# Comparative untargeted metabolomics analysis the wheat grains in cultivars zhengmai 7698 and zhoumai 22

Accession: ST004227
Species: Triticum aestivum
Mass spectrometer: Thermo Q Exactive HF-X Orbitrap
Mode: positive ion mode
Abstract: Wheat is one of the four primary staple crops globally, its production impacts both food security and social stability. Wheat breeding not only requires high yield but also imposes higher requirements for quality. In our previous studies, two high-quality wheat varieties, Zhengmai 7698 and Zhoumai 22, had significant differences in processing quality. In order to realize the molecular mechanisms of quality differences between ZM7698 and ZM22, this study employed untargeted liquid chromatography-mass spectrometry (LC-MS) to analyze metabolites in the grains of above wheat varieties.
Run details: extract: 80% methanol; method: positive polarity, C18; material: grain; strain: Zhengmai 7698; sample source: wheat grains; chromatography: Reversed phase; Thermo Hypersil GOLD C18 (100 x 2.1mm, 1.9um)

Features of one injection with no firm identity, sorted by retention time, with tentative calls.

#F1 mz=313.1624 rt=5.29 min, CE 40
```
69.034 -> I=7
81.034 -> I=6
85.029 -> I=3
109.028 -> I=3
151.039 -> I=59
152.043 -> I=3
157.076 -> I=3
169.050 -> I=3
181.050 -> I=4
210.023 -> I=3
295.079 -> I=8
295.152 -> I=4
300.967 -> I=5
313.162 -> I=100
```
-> C14H26NaO6+; most likely C14H26O6 as [M+Na]+. No structure assigned. Confidence 0.78.
Peaks:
- 69.034: C4H5O+
- 81.034: C5H5O+
- 85.029: C4H5O2+
- 109.028: C6H5O2+
- 151.039: C8H7O3+
- 169.050: C8H9O4+
- 295.152: C14H24NaO5+
- 313.162: precursor

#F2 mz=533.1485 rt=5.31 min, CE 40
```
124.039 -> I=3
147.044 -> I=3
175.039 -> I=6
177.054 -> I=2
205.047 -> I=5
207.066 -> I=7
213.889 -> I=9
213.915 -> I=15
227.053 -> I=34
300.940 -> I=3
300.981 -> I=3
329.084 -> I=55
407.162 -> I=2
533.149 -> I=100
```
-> Tentative composition C20H30NaO15+. Confidence 0.61.
Peaks:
- 147.044: C9H7O2+
- 175.039: C10H7O3+
- 177.054: C10H9O3+
- 207.066: C11H11O4+
- 227.053: C8H12NaO6+
- 300.981: C8H6NaO11+
- 329.084: C12H18NaO9+
- 533.149: precursor
Chance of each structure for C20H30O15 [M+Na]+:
- CC(=O)OCC1OC(OC2(COC(C)=O)OC(CO)C(O)C2O)C(OC(C)=O)C(OC(C)=O)C1O: 0.09
- CC(=O)OCC1OC(OC2(COC(C)=O)OC(CO)C(O)C2O)C(OC(C)=O)C(O)C1OC(C)=O: 0.07
- none of these: 0.84

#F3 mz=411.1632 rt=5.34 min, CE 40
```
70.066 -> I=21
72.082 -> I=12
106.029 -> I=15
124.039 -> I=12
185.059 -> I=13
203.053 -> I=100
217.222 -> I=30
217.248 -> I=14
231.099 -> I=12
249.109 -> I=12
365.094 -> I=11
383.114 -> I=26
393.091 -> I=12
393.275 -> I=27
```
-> Small ions: 72.082 C4H10N+, 70.066 C4H8N+. Commonly read as 70.066 (proline immonium), though other structures fit. No confident formula. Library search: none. The spectrum may be mixed.

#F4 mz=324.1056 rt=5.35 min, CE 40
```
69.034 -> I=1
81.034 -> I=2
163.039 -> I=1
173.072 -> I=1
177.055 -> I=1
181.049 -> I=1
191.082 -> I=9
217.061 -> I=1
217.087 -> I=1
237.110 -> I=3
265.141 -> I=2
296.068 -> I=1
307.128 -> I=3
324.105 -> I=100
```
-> Small ions: 81.034 C5H5O+, 69.034 C4H5O+. No confident formula. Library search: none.

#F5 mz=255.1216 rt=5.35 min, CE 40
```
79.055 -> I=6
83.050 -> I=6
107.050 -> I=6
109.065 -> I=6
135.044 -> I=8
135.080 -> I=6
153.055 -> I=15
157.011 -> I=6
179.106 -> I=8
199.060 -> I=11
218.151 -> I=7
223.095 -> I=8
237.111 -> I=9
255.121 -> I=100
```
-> Mass differences fit H2O to 237.111, CH4O to 223.095, C4H8 to 199.060, C6H10O4 to 109.065. Small ions: 109.065 C7H9O+, 107.050 C7H7O+, 83.050 C5H7O+, 79.055 C6H7+. No confident formula. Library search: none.

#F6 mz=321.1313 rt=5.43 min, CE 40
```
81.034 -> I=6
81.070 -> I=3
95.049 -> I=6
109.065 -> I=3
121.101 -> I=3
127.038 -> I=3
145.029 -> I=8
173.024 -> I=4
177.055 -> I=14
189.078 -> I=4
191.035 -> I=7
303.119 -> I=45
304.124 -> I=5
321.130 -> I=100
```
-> Small ions: 121.101 C9H13+, 109.065 C7H9O+, 95.049 C6H7O+, 81.070 C6H9+, 81.034 C5H5O+. No confident formula. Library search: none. The spectrum may be mixed.

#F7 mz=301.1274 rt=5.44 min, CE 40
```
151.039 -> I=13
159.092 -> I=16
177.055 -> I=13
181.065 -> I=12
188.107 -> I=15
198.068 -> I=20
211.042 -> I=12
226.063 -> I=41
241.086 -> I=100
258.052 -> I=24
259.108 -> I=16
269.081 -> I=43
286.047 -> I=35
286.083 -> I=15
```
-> Small ions: 159.092 C10H11N2+. Commonly read as 159.092 (tryptophan immonium), though other structures fit. No confident formula. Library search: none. The spectrum may be mixed.

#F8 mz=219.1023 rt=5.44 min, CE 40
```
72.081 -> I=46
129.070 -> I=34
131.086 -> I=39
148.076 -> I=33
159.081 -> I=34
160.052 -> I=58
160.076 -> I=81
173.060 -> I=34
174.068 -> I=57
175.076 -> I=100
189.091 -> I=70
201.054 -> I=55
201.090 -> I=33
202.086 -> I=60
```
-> Tentative composition C13H15O3+. Confidence 0.89. The spectrum may be mixed.
Peaks:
- 129.070: C10H9+
- 131.086: C10H11+
- 159.081: C11H11O+
- 160.052: C10H8O2+•
- 173.060: C11H9O2+
- 174.068: C11H10O2+•
- 175.076: C11H11O2+
- 189.091: C12H13O2+

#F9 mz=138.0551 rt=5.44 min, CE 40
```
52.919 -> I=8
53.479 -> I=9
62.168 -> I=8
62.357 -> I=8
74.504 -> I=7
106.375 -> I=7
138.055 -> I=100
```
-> Tentative composition C7H8NO2+. A better scan would help confirm this.

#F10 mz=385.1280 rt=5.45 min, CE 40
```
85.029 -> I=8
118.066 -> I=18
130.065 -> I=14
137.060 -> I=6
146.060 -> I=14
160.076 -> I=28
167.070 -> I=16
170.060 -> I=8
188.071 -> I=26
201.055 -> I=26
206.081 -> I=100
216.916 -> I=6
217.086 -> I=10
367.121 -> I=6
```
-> Composition C21H21O7+; not identified further. A better scan would help confirm this. Some main peaks are unassigned, so the spectrum may be mixed. The spectrum may be mixed.

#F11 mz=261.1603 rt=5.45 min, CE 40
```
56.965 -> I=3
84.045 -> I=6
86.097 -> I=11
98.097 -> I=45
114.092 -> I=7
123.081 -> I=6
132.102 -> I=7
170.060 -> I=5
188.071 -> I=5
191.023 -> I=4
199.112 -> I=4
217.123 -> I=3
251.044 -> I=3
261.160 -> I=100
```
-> C15H21N2O2+; most likely C15H20N2O2 as [M+H]+. No structure assigned. A better scan would help confirm this. Confidence 0.87. The spectrum may be mixed.
Peaks:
- 84.045: C4H6NO+
- 86.097: C5H12N+
- 98.097: C6H12N+
- 114.092: C6H12NO+
- 123.081: C8H11O+
- 132.102: C6H14NO2+
- 188.071: C11H10NO2+
- 199.112: C14H15O+
- 217.123: C14H17O2+
- 261.160: precursor

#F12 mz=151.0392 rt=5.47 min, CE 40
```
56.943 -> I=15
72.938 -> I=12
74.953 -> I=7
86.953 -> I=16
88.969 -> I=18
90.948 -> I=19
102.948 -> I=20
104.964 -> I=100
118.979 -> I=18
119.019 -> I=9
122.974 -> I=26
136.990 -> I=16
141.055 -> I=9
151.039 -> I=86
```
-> Tentative composition C8H7O3+. Some main peaks are unassigned, so the spectrum may be mixed. The spectrum may be mixed.

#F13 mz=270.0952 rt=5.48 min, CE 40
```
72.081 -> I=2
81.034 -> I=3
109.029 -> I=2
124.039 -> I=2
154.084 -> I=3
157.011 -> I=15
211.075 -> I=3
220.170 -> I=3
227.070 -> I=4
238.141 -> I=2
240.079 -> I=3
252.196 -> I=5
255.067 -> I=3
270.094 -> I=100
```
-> Small ions: 81.034 C5H5O+, 72.081 C4H10N+. No confident formula. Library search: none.

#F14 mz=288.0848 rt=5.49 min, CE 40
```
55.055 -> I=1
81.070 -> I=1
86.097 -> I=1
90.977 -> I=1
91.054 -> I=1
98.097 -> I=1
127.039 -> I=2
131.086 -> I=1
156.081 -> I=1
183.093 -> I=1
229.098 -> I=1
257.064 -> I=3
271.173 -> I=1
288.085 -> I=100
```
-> Small ions: 156.081 C11H10N+, 131.086 C10H11+, 98.097 C6H12N+, 91.054 C7H7+, 86.097 C5H12N+, 81.070 C6H9+, 55.055 C4H7+. Commonly read as 91.054 (benzyl or tropylium), 86.097 (leucine or isoleucine immonium), though other structures fit. No confident formula. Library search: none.

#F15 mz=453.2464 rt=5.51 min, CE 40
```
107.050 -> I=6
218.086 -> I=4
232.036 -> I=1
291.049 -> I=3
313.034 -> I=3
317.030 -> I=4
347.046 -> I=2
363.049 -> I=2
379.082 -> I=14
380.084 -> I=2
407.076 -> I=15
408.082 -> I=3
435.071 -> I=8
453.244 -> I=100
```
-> Small ions: 107.050 C7H7O+. No confident formula. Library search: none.
